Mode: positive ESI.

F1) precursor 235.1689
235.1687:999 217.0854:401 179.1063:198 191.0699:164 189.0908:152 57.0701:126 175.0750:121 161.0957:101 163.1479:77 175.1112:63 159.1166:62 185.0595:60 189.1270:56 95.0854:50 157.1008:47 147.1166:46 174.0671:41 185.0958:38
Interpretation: Ion C15H23O2+, likely [M+H]+ of C15H22O2; structure open. Retention 463 s.

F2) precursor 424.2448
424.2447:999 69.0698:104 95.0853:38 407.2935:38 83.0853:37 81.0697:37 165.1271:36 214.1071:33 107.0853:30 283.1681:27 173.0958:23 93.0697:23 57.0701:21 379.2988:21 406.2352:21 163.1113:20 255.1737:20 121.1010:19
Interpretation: Ion C24H35NNaO4+, likely [M+Na]+ of C24H35NO4; structure open. Another ion of the same compound would help confirm this. Retention 462 s.
Annotated peaks: 424.2447: C24H35NNaO4+ precursor; 406.2352: C24H33NNaO3+ loss of H2O; 283.1681: C19H23O2+; 255.1737: C18H23O+; 214.1071: C10H16NO4+; 173.0958: C12H13O+; 165.1271: C11H17O+; 163.1113: C11H15O+; 121.1010: C9H13+; 107.0853: C8H11+; 95.0853: C7H11+; 93.0697: C7H9+; 83.0853: C6H11+; 81.0697: C6H9+; 69.0698: C5H9+; 57.0701: C4H9+

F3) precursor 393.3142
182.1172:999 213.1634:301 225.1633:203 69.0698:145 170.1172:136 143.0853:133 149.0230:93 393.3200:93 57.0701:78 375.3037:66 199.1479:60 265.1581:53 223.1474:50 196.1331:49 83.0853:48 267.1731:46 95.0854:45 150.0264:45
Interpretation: Ion formula probably C28H41O+. This scan alone may not settle the call. Much of the strong signal is not assigned to this ion. Retention 461 s.

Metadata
Species: Alternaria
Acquired on: Q Exactive
Study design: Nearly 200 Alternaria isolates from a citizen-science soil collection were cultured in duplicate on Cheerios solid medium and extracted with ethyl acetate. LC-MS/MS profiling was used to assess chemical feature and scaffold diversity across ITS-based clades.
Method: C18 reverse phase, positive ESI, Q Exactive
Material: fungal culture extract
Time: 3 weeks
Extract: ethyl acetate
Title: Chemical and Genetic Fungal Diversity
